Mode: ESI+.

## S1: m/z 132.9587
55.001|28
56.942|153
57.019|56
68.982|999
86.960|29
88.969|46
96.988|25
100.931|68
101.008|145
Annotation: Reads as inorganic or metal-containing ion. Estimated probability 0.80. It comes off at 7.8 min.

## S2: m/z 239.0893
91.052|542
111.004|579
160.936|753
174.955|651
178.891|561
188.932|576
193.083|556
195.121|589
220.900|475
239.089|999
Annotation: Neutral losses: CH2O2 to 193.083. It comes off at 7.2 min.

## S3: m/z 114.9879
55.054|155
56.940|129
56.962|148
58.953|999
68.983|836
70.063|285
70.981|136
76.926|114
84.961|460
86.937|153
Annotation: Reads as inorganic or metal-containing ion. Estimated probability 0.80. It comes off at 7.4 min.

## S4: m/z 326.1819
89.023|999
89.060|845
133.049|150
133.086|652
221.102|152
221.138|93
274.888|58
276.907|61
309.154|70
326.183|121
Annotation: [M+NH4]+ of C13H24O8, probably 1,3,6,9,12,15,18-heptaoxacycloicosan-2-one, O=C1OCCOCCOCCOCCOCCOCCO1. Estimated probability 0.71. It comes off at 7.8 min.
Possible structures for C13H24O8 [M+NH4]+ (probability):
  0.71 1,3,6,9,12,15,18-heptaoxacycloicosan-2-one, O=C1OCCOCCOCCOCCOCCOCCO1
  0.29 none of these
Assigned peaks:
  m/z 89.023 C3H5O3+
  m/z 89.060 C4H9O2+
  m/z 133.049 C5H9O4+
  m/z 133.086 C6H13O3+
  m/z 221.102 C9H17O6+
  m/z 221.138 C10H21O5+
  m/z 309.154 C13H25O8+
  m/z 326.183 C13H28NO8+ (precursor)

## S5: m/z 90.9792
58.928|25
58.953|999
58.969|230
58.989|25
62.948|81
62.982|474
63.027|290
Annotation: Reads as inorganic or metal-containing ion. Estimated probability 0.80. It comes off at 7.7 min.

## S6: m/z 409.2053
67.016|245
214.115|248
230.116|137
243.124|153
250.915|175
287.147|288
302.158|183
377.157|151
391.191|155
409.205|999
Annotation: Unassigned. It comes off at 7.8 min.

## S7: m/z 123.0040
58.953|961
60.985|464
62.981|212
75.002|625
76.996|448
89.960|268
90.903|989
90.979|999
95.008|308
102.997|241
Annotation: Reads as inorganic or metal-containing ion. A better scan would help confirm this. Estimated probability 0.74. It comes off at 7.1 min.

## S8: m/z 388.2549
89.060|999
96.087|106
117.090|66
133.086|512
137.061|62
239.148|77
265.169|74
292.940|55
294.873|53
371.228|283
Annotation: [M+NH4]+ of C16H34O9, probably Octaethylene glycol, OCCOCCOCCOCCOCCOCCOCCOCCO. Likely class: Organooxygen compounds. A better scan would help confirm this. Estimated probability 0.84. It comes off at 7.6 min.
Possible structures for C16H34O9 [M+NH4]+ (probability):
  0.84 Octaethylene glycol, OCCOCCOCCOCCOCCOCCOCCOCCO
  0.16 none of these
Assigned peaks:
  m/z 89.060 C4H9O2+ (*CCOCCO)
  m/z 117.090 C6H13O2+
  m/z 133.086 C6H13O3+ (*CCOCCOCCO)
  m/z 239.148 C10H23O6+ (*OCCOCCOCCOCCOCCO)
  m/z 371.228 C16H35O9+

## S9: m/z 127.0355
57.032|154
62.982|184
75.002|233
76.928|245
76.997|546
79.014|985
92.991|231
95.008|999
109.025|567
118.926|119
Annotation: Probably not a sample metabolite as such: magnesium adduct ion, MgC3H7N2O2+. Estimated probability 0.71. It comes off at 7.3 min.

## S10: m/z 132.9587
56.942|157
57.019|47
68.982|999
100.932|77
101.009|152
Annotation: Reads as inorganic or metal-containing ion. Estimated probability 0.80. It comes off at 7.3 min.

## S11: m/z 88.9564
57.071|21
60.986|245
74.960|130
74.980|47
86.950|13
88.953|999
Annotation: Reads as inorganic or metal-containing ion. Estimated probability 0.80. It comes off at 7.4 min.

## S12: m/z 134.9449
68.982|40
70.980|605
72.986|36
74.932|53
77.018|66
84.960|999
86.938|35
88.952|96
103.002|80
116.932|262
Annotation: Reads as inorganic or metal-containing ion. Estimated probability 0.80. It comes off at 7.6 min.

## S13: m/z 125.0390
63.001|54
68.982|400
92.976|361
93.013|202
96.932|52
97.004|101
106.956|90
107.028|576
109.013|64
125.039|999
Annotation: Probably not a sample metabolite as such: aluminium adduct ion, AlC2H10O4+. Estimated probability 0.79. It comes off at 7.3 min.

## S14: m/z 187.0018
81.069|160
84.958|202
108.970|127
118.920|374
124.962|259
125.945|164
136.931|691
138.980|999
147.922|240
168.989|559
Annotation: Reads as inorganic or metal-containing ion. Estimated probability 0.80. It comes off at 8.0 min.

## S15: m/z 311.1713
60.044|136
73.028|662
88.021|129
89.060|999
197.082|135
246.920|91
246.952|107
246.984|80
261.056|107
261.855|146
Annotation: Best ion formula, uncertain: C13H27O8+. Estimated probability 0.56. It comes off at 7.3 min.
Possible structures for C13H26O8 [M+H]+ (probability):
  0.10 O=COCCOCCOCCOCCOCCOCCO
  0.08 O=C(O)CCOCCOCCOCCOCCOCCO
  0.82 none of these
Assigned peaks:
  m/z 73.028 C3H5O2+
  m/z 89.060 C4H9O2+

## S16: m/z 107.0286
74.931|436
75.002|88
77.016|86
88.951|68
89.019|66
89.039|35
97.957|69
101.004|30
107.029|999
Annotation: Neutral losses: CH4O to 75.002. It comes off at 7.4 min.

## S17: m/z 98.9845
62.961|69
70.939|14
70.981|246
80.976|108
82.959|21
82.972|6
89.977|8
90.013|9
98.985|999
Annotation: Reads as inorganic or metal-containing ion. A better scan would help confirm this. Estimated probability 0.77. It comes off at 8.0 min.

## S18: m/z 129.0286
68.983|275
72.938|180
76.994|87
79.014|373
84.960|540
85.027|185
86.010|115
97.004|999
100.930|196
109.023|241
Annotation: Reads as inorganic or metal-containing ion. A better scan would help confirm this. Estimated probability 0.76. It comes off at 7.8 min.

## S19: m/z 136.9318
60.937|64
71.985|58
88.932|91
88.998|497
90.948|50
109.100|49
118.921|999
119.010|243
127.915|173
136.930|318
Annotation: Reads as inorganic or metal-containing ion. Estimated probability 0.80. It comes off at 7.8 min.

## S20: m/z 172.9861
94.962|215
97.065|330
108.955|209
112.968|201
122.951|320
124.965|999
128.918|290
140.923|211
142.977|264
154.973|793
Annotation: Reads as inorganic or metal-containing ion. A better scan would help confirm this. Estimated probability 0.78. It comes off at 7.7 min.

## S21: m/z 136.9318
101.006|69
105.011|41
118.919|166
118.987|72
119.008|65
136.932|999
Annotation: Reads as inorganic or metal-containing ion. A better scan would help confirm this. Estimated probability 0.74. It comes off at 7.3 min.

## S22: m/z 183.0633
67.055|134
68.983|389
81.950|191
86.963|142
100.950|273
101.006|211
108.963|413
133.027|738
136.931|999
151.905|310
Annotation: Best ion formula, uncertain: C7H12NaO4+. A better scan would help confirm this. Some main peaks are unassigned, so the spectrum may be mixed. It comes off at 7.9 min.

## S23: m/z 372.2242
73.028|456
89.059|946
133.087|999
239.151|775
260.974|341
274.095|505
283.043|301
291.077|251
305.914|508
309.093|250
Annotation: Best ion formula, uncertain: C15H34NO9+. Some main peaks are unassigned, so the spectrum may be mixed. It comes off at 7.9 min.

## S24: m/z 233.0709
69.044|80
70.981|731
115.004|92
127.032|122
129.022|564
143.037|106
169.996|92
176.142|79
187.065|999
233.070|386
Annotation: Neutral losses: CH2O2 to 187.065. It comes off at 7.1 min.

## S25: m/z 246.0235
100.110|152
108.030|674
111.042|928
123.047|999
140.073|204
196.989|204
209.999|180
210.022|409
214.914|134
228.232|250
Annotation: Best ion formula, uncertain: C7H13NNaO3S2+. Another ion of the same compound would help confirm this. It comes off at 7.1 min.

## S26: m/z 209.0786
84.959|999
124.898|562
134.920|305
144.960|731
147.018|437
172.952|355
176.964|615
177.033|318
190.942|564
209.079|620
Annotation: Best ion formula, uncertain: C9H14NaO4+. Another ion of the same compound would help confirm this. Some main peaks are unassigned, so the spectrum may be mixed. It comes off at 7.4 min.

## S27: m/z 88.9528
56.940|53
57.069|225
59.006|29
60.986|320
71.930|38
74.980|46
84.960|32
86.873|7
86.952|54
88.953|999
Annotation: Reads as inorganic or metal-containing ion. Estimated probability 0.80. It comes off at 7.7 min.

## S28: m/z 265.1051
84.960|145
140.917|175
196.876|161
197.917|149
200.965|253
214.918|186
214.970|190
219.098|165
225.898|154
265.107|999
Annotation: Neutral losses: CH2O2 to 219.098. It comes off at 7.3 min.

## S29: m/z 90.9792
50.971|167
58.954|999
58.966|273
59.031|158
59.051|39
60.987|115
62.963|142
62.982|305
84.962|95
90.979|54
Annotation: Reads as inorganic or metal-containing ion. Estimated probability 0.80. It comes off at 7.2 min.

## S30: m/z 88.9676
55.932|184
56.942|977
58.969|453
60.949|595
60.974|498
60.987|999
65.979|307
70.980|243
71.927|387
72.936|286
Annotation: Reads as inorganic or metal-containing ion. Estimated probability 0.80. It comes off at 7.7 min.

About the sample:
Organism or sample type: Mus musculus
Acquired on: 6545 Q-TOF LC/MS
Material: bronchoalveolar lavage fluid
Treatment: LPS ARDS plus IL4 engineered EVs
Health: ARDS model
Latitude and longitude as deposited: 40.00 N, 83.02 W
Extract: chloroform-methanol-water (1:3:1)
Study: Metadata upload MSV000089900 -GNPS - Untargeted metabolomics of mice BALF (treatment of ARDS with engineered EVs) (POSITIVE mode)
Accession: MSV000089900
